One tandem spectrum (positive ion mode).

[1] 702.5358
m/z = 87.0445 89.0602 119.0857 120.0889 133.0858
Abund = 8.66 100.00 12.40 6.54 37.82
label = [C4H7O2+] [C4H9O2+] [C9H11+] - [C6H13O3+]
Interpretation: Tentatively CCCCCCCCCCCCCOCCOCCOCCOCCOCCOCCOCCOCCOCCOCCOCCO or a related isomer (C35H72O12, [M+NH4]+). RT = 20.9 min.
Chance of each structure for C35H72O12 [M+NH4]+: CCCCCCCCCCCCCOCCOCCOCCOCCOCCOCCOCCOCCOCCOCCOCCO: 61%; something else: 39%

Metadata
Sample origin: Theonella swinhoei
Instrument: Q Exactive
Preparation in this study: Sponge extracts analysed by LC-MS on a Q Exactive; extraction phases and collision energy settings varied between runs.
Study: Theonella swinhoei (white chemotype)
Repository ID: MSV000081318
